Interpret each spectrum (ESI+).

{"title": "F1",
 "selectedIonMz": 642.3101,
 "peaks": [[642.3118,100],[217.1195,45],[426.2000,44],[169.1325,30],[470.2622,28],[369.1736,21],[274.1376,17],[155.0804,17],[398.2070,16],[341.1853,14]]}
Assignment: Ion C27H44N7O11+, likely [M+H]+ of C27H43N7O11; structure open. tR 1.7 min.
Peaks:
642.3118: C27H44N7O11+ (precursor)
426.2000: C18H28N5O7+
398.2070: C22H28N3O4+
341.1853: C20H25N2O3+
217.1195: C10H13N6+
169.1325: C9H17N2O+
155.0804: C7H11N2O2+

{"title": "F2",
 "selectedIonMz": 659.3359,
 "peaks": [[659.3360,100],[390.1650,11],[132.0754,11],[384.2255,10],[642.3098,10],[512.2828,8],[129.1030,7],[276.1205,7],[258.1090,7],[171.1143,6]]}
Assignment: Ion C27H47N8O11+, likely [M+H]+ of C27H46N8O11; structure open. This scan alone may not settle the call. tR 1.7 min.
Peaks:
659.3360: C27H47N8O11+ (precursor)
642.3098: C27H44N7O11+ loss of NH3
390.1650: C19H24N3O6+
132.0754: C4H10N3O2+
129.1030: C6H13N2O+

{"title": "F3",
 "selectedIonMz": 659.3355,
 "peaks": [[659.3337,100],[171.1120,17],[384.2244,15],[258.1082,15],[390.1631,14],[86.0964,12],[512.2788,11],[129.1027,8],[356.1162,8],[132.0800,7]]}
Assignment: Ion C27H47N8O11+, likely [M+H]+ of C27H46N8O11; structure open. This scan alone may not settle the call. tR 1.7 min.
Peaks:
659.3337: C27H47N8O11+ (precursor)
171.1120: C8H15N2O2+
132.0800: C9H10N+
129.1027: C6H13N2O+
86.0964: C5H12N+

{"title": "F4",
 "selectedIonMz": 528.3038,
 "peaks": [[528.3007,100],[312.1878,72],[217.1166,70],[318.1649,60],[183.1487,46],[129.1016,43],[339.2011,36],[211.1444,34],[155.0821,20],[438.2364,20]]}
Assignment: Ion C24H42N5O8+, likely [M+H]+ of C24H41N5O8; structure open. This scan alone may not settle the call. tR 1.8 min.
Peaks:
528.3007: C24H42N5O8+ (precursor)
438.2364: C20H32N5O6+ loss of C4H10O2
318.1649: C13H24N3O6+
312.1878: C10H26N5O6+
217.1166: C9H17N2O4+
211.1444: C11H19N2O2+
183.1487: C10H19N2O+
155.0821: C7H11N2O2+
129.1016: C6H13N2O+

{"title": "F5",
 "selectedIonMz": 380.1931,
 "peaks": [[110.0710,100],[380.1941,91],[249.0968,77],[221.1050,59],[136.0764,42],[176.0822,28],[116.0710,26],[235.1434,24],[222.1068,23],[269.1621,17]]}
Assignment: Ion C17H26N5O5+, likely [M+H]+ of C17H25N5O5; structure open. tR 1.8 min.
Peaks:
380.1941: C17H26N5O5+ (precursor)
249.0968: C11H13N4O3+
235.1434: C13H19N2O2+
221.1050: C15H13N2+
176.0822: C9H10N3O+
136.0764: C8H10NO+
116.0710: C5H10NO2+
110.0710: C5H8N3+

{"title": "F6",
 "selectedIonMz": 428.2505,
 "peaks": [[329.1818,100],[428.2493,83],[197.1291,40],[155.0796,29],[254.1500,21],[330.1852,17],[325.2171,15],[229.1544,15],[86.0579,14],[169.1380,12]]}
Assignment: [M+H]+ of C19H33N5O6; probably CC(C)C(N)C(=O)N1CCCC1C(=O)NCC(=O)NC(C(=O)NCC(=O)O)C(C)C or a near isomer. tR 1.8 min.
Ranked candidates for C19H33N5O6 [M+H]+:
CC(C)C(N)C(=O)N1CCCC1C(=O)NCC(=O)NC(C(=O)NCC(=O)O)C(C)C (71%)
something else (29%)
Peaks:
428.2493: C19H34N5O6+ (precursor)
329.1818: C14H25N4O5+ loss of C5H9NO
254.1500: C12H20N3O3+
229.1544: C11H21N2O3+
197.1291: C10H17N2O2+
155.0796: C5H9N5O+•

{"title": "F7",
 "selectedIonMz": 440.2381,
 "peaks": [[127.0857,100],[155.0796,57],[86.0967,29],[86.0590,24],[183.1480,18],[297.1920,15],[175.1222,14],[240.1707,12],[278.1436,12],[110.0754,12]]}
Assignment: Best ion formula, uncertain: C21H34N3O7+. This ion alone may not settle the call. tR 1.6 min.
Peaks:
240.1707: C12H22N3O2+
183.1480: C10H19N2O+
175.1222: C11H15N2+
127.0857: C6H11N2O+
86.0967: C5H12N+
86.0590: C4H8NO+

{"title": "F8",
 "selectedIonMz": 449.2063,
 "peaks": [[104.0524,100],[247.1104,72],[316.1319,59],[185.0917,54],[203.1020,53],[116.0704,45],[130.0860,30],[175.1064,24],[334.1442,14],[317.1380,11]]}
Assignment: [M+H]+ of C18H32N4O7S; probably CSCCC(NC(=O)C(NC(=O)C(N)C(C)O)C(C)O)C(=O)N1CCCC1C(=O)O or a near isomer. tR 1.6 min.
Ranked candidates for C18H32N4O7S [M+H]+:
CSCCC(NC(=O)C(NC(=O)C(N)C(C)O)C(C)O)C(=O)N1CCCC1C(=O)O (78%)
something else (22%)
Peaks:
316.1319: C13H22N3O4S+
247.1104: C10H19N2O3S+
203.1020: C8H15N2O4+
185.0917: C8H13N2O3+
175.1064: C7H15N2O3+
130.0860: C6H12NO2+
116.0704: C5H10NO2+
104.0524: C4H10NS+

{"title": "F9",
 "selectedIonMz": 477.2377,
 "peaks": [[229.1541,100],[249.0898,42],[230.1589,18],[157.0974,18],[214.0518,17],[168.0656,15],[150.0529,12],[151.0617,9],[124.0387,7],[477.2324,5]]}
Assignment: Ion C20H37N4O7S+, likely [M+H]+ of C20H36N4O7S; structure open. tR 1.7 min.
Ranked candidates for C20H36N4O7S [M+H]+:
CCC(C)C(NC(=O)C1CCCN1C(=O)C(CCS(C)=O)NC(=O)C(N)C(C)O)C(=O)O (in silico) (8%)
CC(C)CC(NC(=O)C1CCCN1C(=O)C(CCS(C)=O)NC(=O)C(N)C(C)O)C(=O)O (in silico) (3%)
something else (89%)
Peaks:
477.2324: C20H37N4O7S+ (precursor)
229.1541: C11H21N2O3+
214.0518: C9H12NO3S+
168.0656: C8H10NO3+
157.0974: C7H13N2O2+
151.0617: C6H7N4O+
124.0387: C6H6NO2+

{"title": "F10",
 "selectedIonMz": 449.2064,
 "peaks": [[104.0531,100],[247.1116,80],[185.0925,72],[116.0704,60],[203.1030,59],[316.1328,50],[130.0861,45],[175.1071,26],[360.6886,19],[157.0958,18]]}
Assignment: Tentatively CSCCC(NC(=O)C(NC(=O)C(N)C(C)O)C(C)O)C(=O)N1CCCC1C(=O)O or a related isomer (C18H32N4O7S, [M+H]+). tR 1.7 min.
Ranked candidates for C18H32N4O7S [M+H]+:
CSCCC(NC(=O)C(NC(=O)C(N)C(C)O)C(C)O)C(=O)N1CCCC1C(=O)O (52%)
something else (48%)
Peaks:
316.1328: C13H22N3O4S+
247.1116: C10H19N2O3S+
203.1030: C8H15N2O4+
185.0925: C8H13N2O3+
175.1071: C7H15N2O3+
157.0958: C7H13N2O2+
130.0861: C6H12NO2+
116.0704: C5H10NO2+
104.0531: C4H10NS+

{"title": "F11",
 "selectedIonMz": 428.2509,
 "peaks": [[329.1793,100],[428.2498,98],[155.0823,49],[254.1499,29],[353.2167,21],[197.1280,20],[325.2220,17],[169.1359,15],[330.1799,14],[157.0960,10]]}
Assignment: [M+H]+ of C19H33N5O6; probably CC(C)C(N)C(=O)N1CCCC1C(=O)NCC(=O)NC(C(=O)NCC(=O)O)C(C)C or a near isomer. tR 1.7 min.
Ranked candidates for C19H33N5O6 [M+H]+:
CC(C)C(N)C(=O)N1CCCC1C(=O)NCC(=O)NC(C(=O)NCC(=O)O)C(C)C (74%)
something else (26%)
Peaks:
428.2498: C19H34N5O6+ (precursor)
353.2167: C17H29N4O4+ loss of C2H5NO2
329.1793: C14H25N4O5+ loss of C5H9NO
325.2220: C16H29N4O3+
254.1499: C12H20N3O3+
197.1280: C10H17N2O2+
157.0960: C7H13N2O2+

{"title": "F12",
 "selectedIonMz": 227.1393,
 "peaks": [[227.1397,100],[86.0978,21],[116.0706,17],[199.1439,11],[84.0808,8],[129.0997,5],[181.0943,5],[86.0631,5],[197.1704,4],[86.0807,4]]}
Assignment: Composition C11H19N2O3+; not identified further. This scan alone may not settle the call. tR 1.7 min.

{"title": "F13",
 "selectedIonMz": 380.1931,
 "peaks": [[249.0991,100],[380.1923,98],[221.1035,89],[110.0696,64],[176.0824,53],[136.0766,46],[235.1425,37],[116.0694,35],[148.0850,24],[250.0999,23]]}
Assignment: Ion C17H26N5O5+, likely [M+H]+ of C17H25N5O5; structure open. tR 1.8 min.
Peaks:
380.1923: C17H26N5O5+ (precursor)
235.1425: C13H19N2O2+
221.1035: C10H13N4O2+
116.0694: C5H10NO2+

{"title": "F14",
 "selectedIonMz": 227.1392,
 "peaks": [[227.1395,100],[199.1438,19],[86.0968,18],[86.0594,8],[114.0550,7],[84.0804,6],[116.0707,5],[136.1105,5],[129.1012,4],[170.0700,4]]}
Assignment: Tentatively cyclo(L-Leu-L-4-Hyp), CC(C)CC1NC(=O)C2CC(O)CN2C1=O or a related isomer (C11H18N2O3, [M+H]+). Likely class: Carboxylic acids and derivatives. tR 1.7 min.
Ranked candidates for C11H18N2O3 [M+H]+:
CCC(C)C1NC(=O)C2CC(O)CN2C1=O (8%)
cyclo(L-Leu-L-4-Hyp), CC(C)CC1NC(=O)C2CC(O)CN2C1=O (6%)
something else (86%)
Peaks:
227.1395: C11H19N2O3+ (precursor)
199.1438: C10H19N2O2+ loss of CO
136.1105: C9H14N+ loss of C2H5NO3
129.1012: C6H13N2O+ loss of C5H6O2
116.0707: C5H10NO2+
114.0550: C5H8NO2+
86.0968: C5H12N+
86.0594: C4H8NO+
84.0804: C5H10N+

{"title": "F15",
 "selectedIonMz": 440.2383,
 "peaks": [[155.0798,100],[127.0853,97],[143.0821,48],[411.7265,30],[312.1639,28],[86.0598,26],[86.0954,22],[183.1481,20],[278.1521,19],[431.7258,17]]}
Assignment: Fragments with one fitting formula: 86.0954 C5H12N+, 86.0598 C4H8NO+. tR 1.6 min.

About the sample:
Study organism: Homo sapiens
MS platform: maXis
Extract: SPE, 100% methanol elution
Material: culture supernatant
Medium: brain heart infusion broth
Setting: aerobic
Method: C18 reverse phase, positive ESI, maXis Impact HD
Strain: Staphylococcus epidermidis NIH05001
Data set: HMP cultures full set
Repository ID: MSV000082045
